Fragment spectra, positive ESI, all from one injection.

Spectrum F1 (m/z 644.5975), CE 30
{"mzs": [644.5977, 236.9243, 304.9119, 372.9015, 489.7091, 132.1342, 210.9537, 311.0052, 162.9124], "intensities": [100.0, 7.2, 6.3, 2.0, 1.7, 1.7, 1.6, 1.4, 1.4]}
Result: Ion formula C40H79NNaO3+; adduct and structure open. Another ion of the same compound would help confirm this. RT = 469 s

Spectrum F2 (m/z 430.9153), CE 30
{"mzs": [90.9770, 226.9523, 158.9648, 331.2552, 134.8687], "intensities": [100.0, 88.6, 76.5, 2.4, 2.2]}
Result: Likely salt cluster ion: C6H6O12Na7+. (p = 0.84). RT = 465 s

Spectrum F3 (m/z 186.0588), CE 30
{"mzs": [186.0588, 106.0655, 168.0483, 93.0575], "intensities": [100.0, 6.2, 1.8, 0.9], "label": ["C8H12NO2S+ precursor", "C7H8N+ loss of CH4O2S", "C8H10NOS+ loss of H2O", "C6H7N+•"]}
Result: Best ion formula, uncertain: C8H12NO2S+. This spectrum alone may not be enough to confirm it. (p = 0.83). RT = 466 s

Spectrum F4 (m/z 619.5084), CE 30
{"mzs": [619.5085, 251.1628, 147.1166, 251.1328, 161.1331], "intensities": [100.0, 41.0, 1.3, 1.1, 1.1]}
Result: Candidate ion formulas, none certain: C40H68NaO3+ 0.10. RT = 469 s

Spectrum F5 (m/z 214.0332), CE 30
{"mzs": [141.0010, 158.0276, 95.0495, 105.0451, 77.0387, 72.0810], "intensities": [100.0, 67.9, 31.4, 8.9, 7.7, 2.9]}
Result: Unassigned. The spectrum may be mixed. RT = 464 s

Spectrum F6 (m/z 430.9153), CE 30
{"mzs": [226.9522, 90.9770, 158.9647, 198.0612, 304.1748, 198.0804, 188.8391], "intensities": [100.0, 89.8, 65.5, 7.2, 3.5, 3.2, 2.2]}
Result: Reads as inorganic or metal-containing ion. (p = 0.80). RT = 462 s

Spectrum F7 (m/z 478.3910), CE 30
{"mzs": [88.1124, 71.0858], "intensities": [100.0, 3.6], "label": ["C5H14N+", ""]}
Result: Best ion formula, uncertain: C29H52NO4+. (p = 0.81). RT = 465 s

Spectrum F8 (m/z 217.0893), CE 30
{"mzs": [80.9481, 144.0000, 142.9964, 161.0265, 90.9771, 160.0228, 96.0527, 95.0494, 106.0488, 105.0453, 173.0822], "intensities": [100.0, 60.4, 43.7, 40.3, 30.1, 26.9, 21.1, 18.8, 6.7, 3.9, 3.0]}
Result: Losses from the precursor: C4H8 to 161.0265. Low-mass fragments fit 95.0494 C6H7O+. RT = 464 s

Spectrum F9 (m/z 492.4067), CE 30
{"mzs": [102.1281, 85.1016], "intensities": [100.0, 8.5], "label": ["", "C6H13+"]}
Result: Best ion formula, uncertain: C30H54NO4+. (p = 0.81). RT = 468 s

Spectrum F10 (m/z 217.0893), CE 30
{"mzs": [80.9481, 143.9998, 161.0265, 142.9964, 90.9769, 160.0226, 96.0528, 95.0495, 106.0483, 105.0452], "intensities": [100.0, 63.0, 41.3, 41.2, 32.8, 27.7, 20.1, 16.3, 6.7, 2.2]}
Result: Losses from the precursor: C4H8 to 161.0265. Low-mass fragments fit 95.0495 C6H7O+. RT = 467 s

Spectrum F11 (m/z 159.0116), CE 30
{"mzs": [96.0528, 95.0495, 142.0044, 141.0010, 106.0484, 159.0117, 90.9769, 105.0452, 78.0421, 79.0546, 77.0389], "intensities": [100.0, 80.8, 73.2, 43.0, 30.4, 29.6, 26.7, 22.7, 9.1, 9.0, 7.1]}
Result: Ion formula C6H7O3S+; adduct and structure open. Much of the strong signal is not assigned to this ion. The spectrum may be mixed. RT = 467 s

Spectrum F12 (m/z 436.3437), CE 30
{"mzs": [149.0239, 167.0344, 71.0858, 196.9999, 279.1606], "intensities": [100.0, 24.2, 16.3, 9.5, 5.1], "label": ["C8H5O3+", "C8H7O4+", "C5H11+", "", "C16H23O4+"]}
Result: C26H46NO4+; most likely C26H42O4 as [M+NH4]+. No structure assigned. Class: Benzene and substituted derivatives. (p = 0.93). RT = 465 s.
Candidates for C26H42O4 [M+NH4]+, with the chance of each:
Dinonyl phthalate, CCCCCCCCCOC(=O)c1ccccc1C(=O)OCCCCCCCCC 0.11
Octyl decyl phthalate, CCCCCCCCCCOC(=O)c1ccccc1C(=O)OCCCCCCCC 0.05
1-O-heptyl 2-O-undecyl benzene-1,2-dicarboxylate, CCCCCCCCCCCOC(=O)c1ccccc1C(=O)OCCCCCCC 0.04
bis(2-ethylheptyl) benzene-1,2-dicarboxylate, CCCCCC(CC)COC(=O)c1ccccc1C(=O)OCC(CC)CCCCC 0.03
not listed 0.77

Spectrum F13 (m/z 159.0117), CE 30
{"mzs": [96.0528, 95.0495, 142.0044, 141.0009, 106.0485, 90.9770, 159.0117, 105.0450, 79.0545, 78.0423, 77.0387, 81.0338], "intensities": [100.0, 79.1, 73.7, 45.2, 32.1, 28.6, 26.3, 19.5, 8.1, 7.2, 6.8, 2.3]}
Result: Ion formula C6H7O3S+; adduct and structure open. Much of the strong signal is not assigned to this ion. The spectrum may be mixed. RT = 462 s

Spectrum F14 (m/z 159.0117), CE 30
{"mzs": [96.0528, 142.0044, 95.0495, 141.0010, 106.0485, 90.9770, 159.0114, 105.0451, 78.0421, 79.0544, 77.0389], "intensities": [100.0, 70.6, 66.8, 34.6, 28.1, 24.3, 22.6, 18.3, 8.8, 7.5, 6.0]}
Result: Ion formula C6H7O3S+; adduct and structure open. Much of the strong signal is not assigned to this ion. The spectrum may be mixed. RT = 470 s

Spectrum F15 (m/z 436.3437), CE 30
{"mzs": [149.0238, 167.0344, 71.0858, 113.1330], "intensities": [100.0, 26.0, 16.5, 2.1], "label": ["C8H5O3+", "C8H7O4+", "C5H11+", ""]}
Result: C26H46NO4+; most likely C26H42O4 as [M+NH4]+. No structure assigned. (p = 0.93). RT = 463 s.
Candidates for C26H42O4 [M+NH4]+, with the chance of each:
Dinonyl phthalate, CCCCCCCCCOC(=O)c1ccccc1C(=O)OCCCCCCCCC 0.11
Octyl decyl phthalate, CCCCCCCCCCOC(=O)c1ccccc1C(=O)OCCCCCCCC 0.05
1-O-heptyl 2-O-undecyl benzene-1,2-dicarboxylate, CCCCCCCCCCCOC(=O)c1ccccc1C(=O)OCCCCCCC 0.04
bis(2-ethylheptyl) benzene-1,2-dicarboxylate, CCCCCC(CC)COC(=O)c1ccccc1C(=O)OCC(CC)CCCCC 0.03
not listed 0.77

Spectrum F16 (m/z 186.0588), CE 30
{"mzs": [186.0588, 106.0655, 168.0481, 93.0575, 84.9599], "intensities": [100.0, 5.9, 1.9, 1.0, 0.5], "label": ["C8H12NO2S+ precursor", "C7H8N+ loss of CH4O2S", "C8H10NOS+ loss of H2O", "C6H7N+•", ""]}
Result: Best ion formula, uncertain: C8H12NO2S+. This spectrum alone may not be enough to confirm it. (p = 0.81). RT = 469 s

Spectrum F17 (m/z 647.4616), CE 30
{"mzs": [647.4612, 347.1783, 291.1154, 441.2938, 147.1174, 235.0525, 71.9369, 385.2316, 189.1650, 591.4004, 71.9418, 161.1335, 329.1688, 403.2430, 133.1017, 91.0547, 161.8593, 423.2104], "intensities": [100.0, 14.3, 13.9, 13.0, 12.9, 4.7, 3.1, 2.8, 2.7, 2.3, 1.4, 1.0, 0.9, 0.9, 0.8, 0.8, 0.8, 0.7], "label": ["C42H64O3P+ precursor", "C20H28O3P+", "C16H20O3P+", "", "C11H15+", "C12H12O3P+", "", "", "C14H21+", "", "", "C12H17+", "", "", "C10H13+", "C7H7+", "", "C26H32O3P+"]}
Result: [M+H]+ of C42H63O3P; best candidate, uncertain: Irgafos 168, CC(C)(C)c1ccc(OP(Oc2ccc(C(C)(C)C)cc2C(C)(C)C)Oc2ccc(C(C)(C)C)cc2C(C)(C)C)c(C(C)(C)C)c1. Class: Benzene and substituted derivatives. (p = 0.62). RT = 462 s.
Candidates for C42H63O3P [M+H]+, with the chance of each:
Irgafos 168, CC(C)(C)c1ccc(OP(Oc2ccc(C(C)(C)C)cc2C(C)(C)C)Oc2ccc(C(C)(C)C)cc2C(C)(C)C)c(C(C)(C)C)c1 0.62
tris(3,5-ditert-butylphenyl) phosphite, CC(C)(C)c1cc(OP(Oc2cc(C(C)(C)C)cc(C(C)(C)C)c2)Oc2cc(C(C)(C)C)cc(C(C)(C)C)c2)cc(C(C)(C)C)c1 0.04
not listed 0.34

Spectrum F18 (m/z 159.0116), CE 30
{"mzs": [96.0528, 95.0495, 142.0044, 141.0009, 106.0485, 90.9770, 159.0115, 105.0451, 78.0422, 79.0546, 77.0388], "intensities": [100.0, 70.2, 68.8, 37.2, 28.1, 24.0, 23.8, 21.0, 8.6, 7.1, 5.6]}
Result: Ion formula C6H7O3S+; adduct and structure open. Much of the strong signal is not assigned to this ion. The spectrum may be mixed. RT = 464 s

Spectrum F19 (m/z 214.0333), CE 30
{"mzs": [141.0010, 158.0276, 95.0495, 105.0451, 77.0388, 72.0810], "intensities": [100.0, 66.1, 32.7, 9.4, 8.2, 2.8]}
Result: No annotation. The spectrum may be mixed. RT = 469 s

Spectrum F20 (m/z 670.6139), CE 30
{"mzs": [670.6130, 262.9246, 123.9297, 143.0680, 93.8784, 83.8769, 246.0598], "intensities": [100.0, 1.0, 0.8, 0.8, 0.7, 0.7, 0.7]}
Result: Reads as inorganic or metal-containing ion. (p = 0.65). RT = 466 s

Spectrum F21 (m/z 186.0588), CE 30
{"mzs": [186.0588, 106.0655, 168.0483, 93.0576], "intensities": [100.0, 6.6, 2.2, 1.4], "label": ["C8H12NO2S+ precursor", "C7H8N+ loss of CH4O2S", "C8H10NOS+ loss of H2O", "C6H7N+•"]}
Result: Best ion formula, uncertain: C8H12NO2S+. This spectrum alone may not be enough to confirm it. (p = 0.84). RT = 464 s

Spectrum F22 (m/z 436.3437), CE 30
{"mzs": [149.0239, 167.0346, 71.0858], "intensities": [100.0, 18.1, 13.0], "label": ["C8H5O3+", "C8H7O4+", "C5H11+"]}
Result: C26H46NO4+; most likely C26H42O4 as [M+NH4]+. No structure assigned. (p = 0.93). RT = 468 s.
Candidates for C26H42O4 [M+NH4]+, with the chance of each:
Dinonyl phthalate, CCCCCCCCCOC(=O)c1ccccc1C(=O)OCCCCCCCCC 0.11
Octyl decyl phthalate, CCCCCCCCCCOC(=O)c1ccccc1C(=O)OCCCCCCCC 0.05
1-O-heptyl 2-O-undecyl benzene-1,2-dicarboxylate, CCCCCCCCCCCOC(=O)c1ccccc1C(=O)OCCCCCCC 0.04
bis(2-ethylheptyl) benzene-1,2-dicarboxylate, CCCCCC(CC)COC(=O)c1ccccc1C(=O)OCC(CC)CCCCC 0.03
not listed 0.77

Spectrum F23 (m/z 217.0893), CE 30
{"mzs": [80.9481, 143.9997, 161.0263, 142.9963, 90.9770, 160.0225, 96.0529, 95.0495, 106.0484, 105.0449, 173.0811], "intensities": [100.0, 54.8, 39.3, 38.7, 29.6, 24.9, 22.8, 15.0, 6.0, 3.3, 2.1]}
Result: Losses from the precursor: C4H8 to 161.0263. Low-mass fragments fit 95.0495 C6H7O+. RT = 461 s

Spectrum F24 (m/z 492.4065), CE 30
{"mzs": [102.1281, 85.1016], "intensities": [100.0, 8.2], "label": ["C6H16N+", "C6H13+"]}
Result: Best ion formula, uncertain: C30H54NO4+. (p = 0.69). RT = 463 s

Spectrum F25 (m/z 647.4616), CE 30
{"mzs": [647.4614, 347.1787, 441.2937, 147.1171, 291.1155, 591.3975, 235.0526, 71.9369, 189.1639, 385.2313, 71.9418, 329.1660, 161.8586, 403.2451, 525.0807], "intensities": [100.0, 10.9, 10.4, 9.4, 8.5, 4.0, 3.8, 2.7, 1.3, 1.3, 1.3, 0.9, 0.8, 0.7, 0.7], "label": ["C42H64O3P+ precursor", "C20H28O3P+", "", "C11H15+", "C16H20O3P+", "C38H56O3P+ loss of C4H8", "C12H12O3P+", "", "C14H21+", "", "", "", "", "", ""]}
Result: [M+H]+ of C42H63O3P; best candidate, uncertain: Irgafos 168, CC(C)(C)c1ccc(OP(Oc2ccc(C(C)(C)C)cc2C(C)(C)C)Oc2ccc(C(C)(C)C)cc2C(C)(C)C)c(C(C)(C)C)c1. Class: Benzene and substituted derivatives. (p = 0.62). RT = 467 s.
Candidates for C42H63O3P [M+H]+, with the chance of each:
Irgafos 168, CC(C)(C)c1ccc(OP(Oc2ccc(C(C)(C)C)cc2C(C)(C)C)Oc2ccc(C(C)(C)C)cc2C(C)(C)C)c(C(C)(C)C)c1 0.62
tris(3,5-ditert-butylphenyl) phosphite, CC(C)(C)c1cc(OP(Oc2cc(C(C)(C)C)cc(C(C)(C)C)c2)Oc2cc(C(C)(C)C)cc(C(C)(C)C)c2)cc(C(C)(C)C)c1 0.04
not listed 0.34

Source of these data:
Organism: Homo sapiens
MS platform: Thermo Q Exactive Plus Orbitrap
Run details: method: CSH, positive mode; time: time point 3; material: jejunum lumen supernatant; factor: Time point 3
Study: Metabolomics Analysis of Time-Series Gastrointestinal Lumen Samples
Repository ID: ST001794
